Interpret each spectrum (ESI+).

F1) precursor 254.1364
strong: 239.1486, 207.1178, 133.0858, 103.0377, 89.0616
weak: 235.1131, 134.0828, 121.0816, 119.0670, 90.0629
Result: Composition C11H21NNaO4+; not identified further. Another ion of the same compound would help confirm this. Some main peaks are unassigned, so the spectrum may be mixed. Retention time: 1.8 min.

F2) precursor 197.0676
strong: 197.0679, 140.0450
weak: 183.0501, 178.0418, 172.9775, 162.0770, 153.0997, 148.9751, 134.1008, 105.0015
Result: Best ion formula, uncertain: C7H9N4O3+. A better scan would help confirm this. Retention time: 1.3 min.

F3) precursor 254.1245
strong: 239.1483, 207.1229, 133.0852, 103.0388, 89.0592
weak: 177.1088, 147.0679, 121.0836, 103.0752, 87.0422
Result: By mass alone: 103.0388 C4H7O3+, 89.0592 C4H9O2+. Commonly read as 89.0592 (polyethylene glycol unit), though other structures fit. No formula scored well. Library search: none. Retention time: 1.8 min.

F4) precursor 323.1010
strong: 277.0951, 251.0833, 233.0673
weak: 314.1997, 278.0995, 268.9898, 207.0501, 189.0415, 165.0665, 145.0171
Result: Best ion formula, uncertain: C18H15N2O4+. A better scan would help confirm this. Confidence 0.72. Retention time: 1.8 min.
Assigned peaks: 277.0951 C17H13N2O2+ loss of CH2O2 | 233.0673 C12H11NO4+• | 189.0415 C10H7NO3+• | 165.0665 C8H9N2O2+

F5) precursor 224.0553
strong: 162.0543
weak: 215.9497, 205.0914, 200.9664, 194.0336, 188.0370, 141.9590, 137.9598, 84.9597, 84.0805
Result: Best ion formula, uncertain: C10H10NO5+. Confidence 0.61. Retention time: 0.6 min.
Assigned peaks: 162.0543 C9H8NO2+ loss of CH2O3
Ranked candidates for C10H9NO5 [M+H]+: 3,6,7-trihydroxy-4H-isoquinoline-3-carboxylic acid, O=C(O)C1(O)Cc2cc(O)c(O)cc2C=N1: 0.08 | O=C(O)C1=CC23CC(=O)C(O)=CC2(CN1)O3 (in silico): 0.06 | none of these: 0.86

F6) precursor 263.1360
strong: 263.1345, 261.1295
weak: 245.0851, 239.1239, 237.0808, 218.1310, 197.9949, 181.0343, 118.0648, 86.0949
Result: Best ion formula, uncertain: C12H20N2NaO3+. Another ion of the same compound would help confirm this. Retention time: 1.8 min.

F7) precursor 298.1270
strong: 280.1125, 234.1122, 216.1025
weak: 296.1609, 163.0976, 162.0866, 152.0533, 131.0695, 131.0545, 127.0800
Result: Composition C14H20NO6+; not identified further. A better scan would help confirm this. Retention time: 0.7 min.

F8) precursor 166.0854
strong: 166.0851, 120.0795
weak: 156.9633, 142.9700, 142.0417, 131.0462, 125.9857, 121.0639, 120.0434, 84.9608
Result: Best ion formula, uncertain: C9H12NO2+. A better scan would help confirm this. Retention time: 0.6 min.

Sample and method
Source: Homo sapiens
Acquired on: maXis impact HD
Extract: 90% ethanol-water
Method: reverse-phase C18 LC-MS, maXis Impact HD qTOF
Material: stool (fecal swab)
Data set: American Gut Phase 1 - Metabolomics
Repository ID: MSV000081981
